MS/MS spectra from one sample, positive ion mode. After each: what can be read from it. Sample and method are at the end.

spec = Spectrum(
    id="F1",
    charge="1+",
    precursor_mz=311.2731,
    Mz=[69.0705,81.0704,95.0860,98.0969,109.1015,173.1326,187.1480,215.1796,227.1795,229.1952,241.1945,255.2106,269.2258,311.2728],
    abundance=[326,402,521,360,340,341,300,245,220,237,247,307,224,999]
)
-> Low-mass fragments fit 173.1326 C13H17+, 109.1015 C8H13+, 98.0969 C6H12N+, 95.0860 C7H11+, 81.0704 C6H9+, 69.0705 C5H9+. It comes off at 410 s.

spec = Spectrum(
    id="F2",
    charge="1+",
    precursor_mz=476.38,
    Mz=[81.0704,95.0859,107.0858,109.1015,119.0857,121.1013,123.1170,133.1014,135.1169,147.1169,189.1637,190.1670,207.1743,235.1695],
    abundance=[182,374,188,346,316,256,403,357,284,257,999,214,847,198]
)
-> Low-mass fragments fit 147.1169 C11H15+, 135.1169 C10H15+, 133.1014 C10H13+, 123.1170 C9H15+, 119.0857 C9H11+, 109.1015 C8H13+, 107.0858 C8H11+, 95.0859 C7H11+, 81.0704 C6H9+. It comes off at 380 s.

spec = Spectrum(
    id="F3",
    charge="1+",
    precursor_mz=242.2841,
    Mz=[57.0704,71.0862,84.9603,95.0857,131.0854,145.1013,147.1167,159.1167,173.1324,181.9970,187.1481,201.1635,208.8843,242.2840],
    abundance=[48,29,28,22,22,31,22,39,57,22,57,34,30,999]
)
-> Low-mass fragments fit 57.0704 C4H9+. It comes off at 318 s.

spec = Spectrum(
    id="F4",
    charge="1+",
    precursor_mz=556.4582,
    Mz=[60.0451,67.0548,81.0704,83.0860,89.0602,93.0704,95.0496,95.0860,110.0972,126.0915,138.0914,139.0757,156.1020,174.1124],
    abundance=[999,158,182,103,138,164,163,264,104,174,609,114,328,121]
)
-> Low-mass fragments fit 174.1124 C8H16NO3+, 156.1020 C8H14NO2+, 139.0757 C8H11O2+, 138.0914 C8H12NO+, 126.0915 C7H12NO+, 95.0860 C7H11+, 95.0496 C6H7O+, 93.0704 C7H9+, 89.0602 C4H9O2+, 83.0860 C6H11+, 81.0704 C6H9+, 67.0548 C5H7+. It comes off at 460 s.

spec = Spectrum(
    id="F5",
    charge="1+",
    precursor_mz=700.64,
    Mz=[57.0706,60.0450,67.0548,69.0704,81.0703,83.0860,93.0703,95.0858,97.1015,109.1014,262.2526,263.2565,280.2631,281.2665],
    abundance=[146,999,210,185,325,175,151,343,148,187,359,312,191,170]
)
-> Low-mass fragments fit 109.1014 C8H13+, 97.1015 C7H13+, 95.0858 C7H11+, 93.0703 C7H9+, 83.0860 C6H11+, 81.0703 C6H9+, 69.0704 C5H9+, 67.0548 C5H7+, 60.0450 C2H6NO+. It comes off at 468 s.

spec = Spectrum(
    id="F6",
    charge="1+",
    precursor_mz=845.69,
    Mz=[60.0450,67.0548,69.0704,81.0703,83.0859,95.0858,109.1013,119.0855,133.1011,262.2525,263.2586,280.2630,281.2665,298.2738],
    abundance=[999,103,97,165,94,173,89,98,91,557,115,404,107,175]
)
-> Probably HexCer 42:1;O4, C48H93NO10, as [M+H]+. What was isolated is the M+1 isotope of that ion. It comes off at 470 s.

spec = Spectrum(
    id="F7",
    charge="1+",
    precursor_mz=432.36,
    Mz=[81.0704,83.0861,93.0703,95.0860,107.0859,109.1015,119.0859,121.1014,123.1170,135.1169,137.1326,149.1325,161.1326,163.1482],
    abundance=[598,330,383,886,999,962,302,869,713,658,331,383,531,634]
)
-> Low-mass fragments fit 163.1482 C12H19+, 161.1326 C12H17+, 149.1325 C11H17+, 137.1326 C10H17+, 135.1169 C10H15+, 123.1170 C9H15+, 119.0859 C9H11+, 109.1015 C8H13+, 107.0859 C8H11+, 95.0860 C7H11+, 93.0703 C7H9+, 83.0861 C6H11+, 81.0704 C6H9+. It comes off at 447 s.

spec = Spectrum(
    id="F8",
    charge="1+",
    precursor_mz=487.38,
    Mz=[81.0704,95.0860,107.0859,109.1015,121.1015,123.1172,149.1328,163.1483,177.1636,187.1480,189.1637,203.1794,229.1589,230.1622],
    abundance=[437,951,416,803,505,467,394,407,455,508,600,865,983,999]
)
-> Low-mass fragments fit 163.1483 C12H19+, 149.1328 C11H17+, 123.1172 C9H15+, 109.1015 C8H13+, 107.0859 C8H11+, 95.0860 C7H11+, 81.0704 C6H9+. It comes off at 469 s.

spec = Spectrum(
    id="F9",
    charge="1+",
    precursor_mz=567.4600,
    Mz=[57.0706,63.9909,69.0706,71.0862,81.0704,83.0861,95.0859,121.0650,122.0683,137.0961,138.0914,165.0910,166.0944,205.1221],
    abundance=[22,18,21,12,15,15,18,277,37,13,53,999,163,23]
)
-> Low-mass fragments fit 138.0914 C8H12NO+, 121.0650 C8H9O+. It comes off at 425 s.

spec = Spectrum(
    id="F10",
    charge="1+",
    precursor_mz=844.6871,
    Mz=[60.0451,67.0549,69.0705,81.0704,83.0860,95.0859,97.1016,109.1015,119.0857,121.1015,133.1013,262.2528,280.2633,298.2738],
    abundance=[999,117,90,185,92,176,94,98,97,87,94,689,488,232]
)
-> Low-mass fragments fit 133.1013 C10H13+, 119.0857 C9H11+, 109.1015 C8H13+, 97.1016 C7H13+, 95.0859 C7H11+, 83.0860 C6H11+, 81.0704 C6H9+, 69.0705 C5H9+, 67.0549 C5H7+. It comes off at 386 s.

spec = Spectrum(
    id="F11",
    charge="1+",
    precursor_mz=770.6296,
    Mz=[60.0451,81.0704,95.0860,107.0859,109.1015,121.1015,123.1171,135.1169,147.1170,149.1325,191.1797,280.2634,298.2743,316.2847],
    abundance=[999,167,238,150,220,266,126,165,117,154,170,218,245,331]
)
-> Low-mass fragments fit 149.1325 C11H17+, 147.1170 C11H15+, 135.1169 C10H15+, 123.1171 C9H15+, 109.1015 C8H13+, 107.0859 C8H11+, 95.0860 C7H11+, 81.0704 C6H9+. It comes off at 459 s.

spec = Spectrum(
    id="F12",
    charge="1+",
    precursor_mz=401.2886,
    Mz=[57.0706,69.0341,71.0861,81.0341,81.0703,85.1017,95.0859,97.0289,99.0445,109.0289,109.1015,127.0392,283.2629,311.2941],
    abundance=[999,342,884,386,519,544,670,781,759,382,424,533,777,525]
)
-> Low-mass fragments fit 127.0392 C6H7O3+, 109.1015 C8H13+, 109.0289 C6H5O2+, 99.0445 C5H7O2+, 97.0289 C5H5O2+, 95.0859 C7H11+, 85.1017 C6H13+, 81.0703 C6H9+, 81.0341 C5H5O+, 71.0861 C5H11+, 69.0341 C4H5O+. It comes off at 409 s.

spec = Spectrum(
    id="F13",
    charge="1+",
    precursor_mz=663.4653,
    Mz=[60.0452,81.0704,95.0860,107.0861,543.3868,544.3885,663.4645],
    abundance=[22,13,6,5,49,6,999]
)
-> Low-mass fragments fit 107.0861 C8H11+, 95.0860 C7H11+, 81.0704 C6H9+. It comes off at 421 s.

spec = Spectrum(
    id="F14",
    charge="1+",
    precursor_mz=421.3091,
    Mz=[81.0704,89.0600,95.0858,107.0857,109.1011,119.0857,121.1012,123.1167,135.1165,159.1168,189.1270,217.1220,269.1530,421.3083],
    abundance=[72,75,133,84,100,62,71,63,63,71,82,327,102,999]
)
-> Low-mass fragments fit 159.1168 C12H15+, 123.1167 C9H15+, 119.0857 C9H11+, 109.1011 C8H13+, 107.0857 C8H11+, 95.0858 C7H11+, 89.0600 C4H9O2+, 81.0704 C6H9+. Possible markers: 89.0600 (polyethylene glycol unit). It comes off at 451 s.

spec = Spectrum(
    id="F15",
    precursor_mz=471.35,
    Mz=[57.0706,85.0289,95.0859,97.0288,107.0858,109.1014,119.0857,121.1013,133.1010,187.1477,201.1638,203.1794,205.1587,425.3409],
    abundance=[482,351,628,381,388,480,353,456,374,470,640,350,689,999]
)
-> Low-mass fragments fit 133.1010 C10H13+, 119.0857 C9H11+, 109.1014 C8H13+, 107.0858 C8H11+, 97.0288 C5H5O2+, 95.0859 C7H11+, 85.0289 C4H5O2+. It comes off at 400 s.

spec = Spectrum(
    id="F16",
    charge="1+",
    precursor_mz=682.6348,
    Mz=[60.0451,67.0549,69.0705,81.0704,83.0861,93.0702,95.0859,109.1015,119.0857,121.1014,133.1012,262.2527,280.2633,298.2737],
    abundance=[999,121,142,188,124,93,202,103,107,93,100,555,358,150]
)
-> Low-mass fragments fit 133.1012 C10H13+, 119.0857 C9H11+, 109.1015 C8H13+, 95.0859 C7H11+, 93.0702 C7H9+, 83.0861 C6H11+, 81.0704 C6H9+, 69.0705 C5H9+, 67.0549 C5H7+. It comes off at 429 s.

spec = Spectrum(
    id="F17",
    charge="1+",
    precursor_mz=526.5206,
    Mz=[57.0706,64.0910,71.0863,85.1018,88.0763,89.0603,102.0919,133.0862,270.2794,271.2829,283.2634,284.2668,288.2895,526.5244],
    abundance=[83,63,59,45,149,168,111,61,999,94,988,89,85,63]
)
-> Low-mass fragments fit 133.0862 C6H13O3+, 102.0919 C5H12NO+, 89.0603 C4H9O2+, 88.0763 C4H10NO+. Possible markers: 89.0603 (polyethylene glycol unit). It comes off at 453 s.

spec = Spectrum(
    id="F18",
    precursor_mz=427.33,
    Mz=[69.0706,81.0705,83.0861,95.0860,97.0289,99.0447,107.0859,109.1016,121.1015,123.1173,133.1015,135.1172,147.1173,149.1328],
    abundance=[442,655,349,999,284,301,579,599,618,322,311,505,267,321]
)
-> Low-mass fragments fit 149.1328 C11H17+, 147.1173 C11H15+, 135.1172 C10H15+, 133.1015 C10H13+, 123.1173 C9H15+, 109.1016 C8H13+, 107.0859 C8H11+, 99.0447 C5H7O2+, 97.0289 C5H5O2+, 95.0860 C7H11+, 83.0861 C6H11+, 81.0705 C6H9+. It comes off at 418 s.

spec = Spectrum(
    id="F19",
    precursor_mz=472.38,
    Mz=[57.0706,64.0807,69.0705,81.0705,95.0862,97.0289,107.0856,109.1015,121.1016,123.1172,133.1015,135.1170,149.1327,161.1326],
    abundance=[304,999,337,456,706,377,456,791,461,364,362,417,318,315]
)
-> Low-mass fragments fit 161.1326 C12H17+, 149.1327 C11H17+, 135.1170 C10H15+, 133.1015 C10H13+, 123.1172 C9H15+, 109.1015 C8H13+, 107.0856 C8H11+, 97.0289 C5H5O2+, 95.0862 C7H11+, 81.0705 C6H9+, 69.0705 C5H9+. It comes off at 447 s.

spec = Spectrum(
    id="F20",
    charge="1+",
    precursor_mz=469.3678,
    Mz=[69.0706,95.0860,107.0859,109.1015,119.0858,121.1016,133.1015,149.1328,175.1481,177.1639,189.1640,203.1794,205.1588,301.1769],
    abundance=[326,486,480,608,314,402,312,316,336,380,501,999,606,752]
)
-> Low-mass fragments fit 149.1328 C11H17+, 133.1015 C10H13+, 119.0858 C9H11+, 109.1015 C8H13+, 107.0859 C8H11+, 95.0860 C7H11+. It comes off at 429 s.

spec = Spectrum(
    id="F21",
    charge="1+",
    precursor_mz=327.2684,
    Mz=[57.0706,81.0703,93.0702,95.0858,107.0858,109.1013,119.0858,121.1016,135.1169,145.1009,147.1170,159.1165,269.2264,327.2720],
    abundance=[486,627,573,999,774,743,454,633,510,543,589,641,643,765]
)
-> Low-mass fragments fit 147.1170 C11H15+, 135.1169 C10H15+, 119.0858 C9H11+, 109.1013 C8H13+, 107.0858 C8H11+, 95.0858 C7H11+, 93.0702 C7H9+, 81.0703 C6H9+. It comes off at 383 s.

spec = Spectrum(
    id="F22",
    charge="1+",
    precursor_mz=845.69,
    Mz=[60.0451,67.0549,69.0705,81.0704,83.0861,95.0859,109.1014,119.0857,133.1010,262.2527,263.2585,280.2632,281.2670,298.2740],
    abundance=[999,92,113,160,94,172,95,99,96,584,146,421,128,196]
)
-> Probably HexCer 42:1;O4, C48H93NO10, as [M+H]+. What was isolated is the M+1 isotope of that ion. It comes off at 391 s.

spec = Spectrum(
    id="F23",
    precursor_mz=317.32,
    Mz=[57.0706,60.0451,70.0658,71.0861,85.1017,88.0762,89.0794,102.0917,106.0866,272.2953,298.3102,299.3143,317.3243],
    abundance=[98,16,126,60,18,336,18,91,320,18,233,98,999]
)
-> Low-mass fragments fit 106.0866 C4H12NO2+, 102.0917 C5H12NO+, 88.0762 C4H10NO+, 85.1017 C6H13+, 71.0861 C5H11+, 70.0658 C4H8N+. Possible markers: 70.0658 (proline immonium). It comes off at 321 s.

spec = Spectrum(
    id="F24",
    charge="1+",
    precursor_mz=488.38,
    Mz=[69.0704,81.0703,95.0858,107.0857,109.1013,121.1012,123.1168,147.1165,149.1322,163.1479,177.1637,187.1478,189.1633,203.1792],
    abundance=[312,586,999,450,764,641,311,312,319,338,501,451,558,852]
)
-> Tentative composition C31H51O4+. What was isolated is the M+1 isotope of that ion. It comes off at 470 s.

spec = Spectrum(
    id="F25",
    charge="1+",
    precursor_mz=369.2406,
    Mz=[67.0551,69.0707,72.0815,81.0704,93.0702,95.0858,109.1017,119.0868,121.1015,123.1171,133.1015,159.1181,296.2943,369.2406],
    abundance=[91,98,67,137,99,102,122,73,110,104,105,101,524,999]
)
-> Low-mass fragments fit 133.1015 C10H13+, 123.1171 C9H15+, 109.1017 C8H13+, 95.0858 C7H11+, 93.0702 C7H9+, 81.0704 C6H9+, 72.0815 C4H10N+. It comes off at 344 s.

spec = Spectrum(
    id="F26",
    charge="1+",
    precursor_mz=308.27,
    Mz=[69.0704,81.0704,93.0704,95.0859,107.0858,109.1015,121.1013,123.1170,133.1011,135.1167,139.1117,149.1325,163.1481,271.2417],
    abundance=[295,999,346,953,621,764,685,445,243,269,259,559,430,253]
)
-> Low-mass fragments fit 163.1481 C12H19+, 149.1325 C11H17+, 139.1117 C9H15O+, 135.1167 C10H15+, 133.1011 C10H13+, 123.1170 C9H15+, 109.1015 C8H13+, 107.0858 C8H11+, 95.0859 C7H11+, 93.0704 C7H9+, 81.0704 C6H9+, 69.0704 C5H9+. It comes off at 400 s.

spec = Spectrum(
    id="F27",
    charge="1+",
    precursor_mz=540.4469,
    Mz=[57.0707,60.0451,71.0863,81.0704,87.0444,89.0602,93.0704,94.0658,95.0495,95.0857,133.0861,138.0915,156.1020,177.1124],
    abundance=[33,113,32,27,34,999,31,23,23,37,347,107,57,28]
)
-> Low-mass fragments fit 156.1020 C8H14NO2+, 138.0915 C8H12NO+, 133.0861 C6H13O3+, 89.0602 C4H9O2+. Possible markers: 133.0861 (polyethylene glycol unit), 89.0602 (polyethylene glycol unit). It comes off at 446 s.

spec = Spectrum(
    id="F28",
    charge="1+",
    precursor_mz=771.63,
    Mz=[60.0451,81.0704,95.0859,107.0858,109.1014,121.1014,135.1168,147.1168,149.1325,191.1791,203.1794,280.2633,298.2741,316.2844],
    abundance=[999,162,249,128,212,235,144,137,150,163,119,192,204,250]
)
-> Low-mass fragments fit 149.1325 C11H17+, 147.1168 C11H15+, 135.1168 C10H15+, 109.1014 C8H13+, 107.0858 C8H11+, 95.0859 C7H11+, 81.0704 C6H9+. It comes off at 457 s.

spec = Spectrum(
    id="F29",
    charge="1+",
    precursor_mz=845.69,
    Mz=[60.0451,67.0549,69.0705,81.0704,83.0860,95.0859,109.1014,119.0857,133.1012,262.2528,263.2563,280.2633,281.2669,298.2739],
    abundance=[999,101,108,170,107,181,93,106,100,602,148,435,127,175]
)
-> Tentatively the lipid HexCer 42:1;O4 (C48H93NO10, [M+H]+). What was isolated is the M+1 isotope of that ion. It comes off at 443 s.

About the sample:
Source: Euphorbiaceae
MS platform: Q-Exactive Plus
Preparation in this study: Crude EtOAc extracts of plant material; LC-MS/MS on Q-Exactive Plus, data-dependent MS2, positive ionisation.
Method: Q-Exactive Plus, ddMS2, positive mode
Extract: ethyl acetate
Material: plant crude extract
Setting: New Caledonia
Dataset: New Caledonian Euphorbiaceae part2
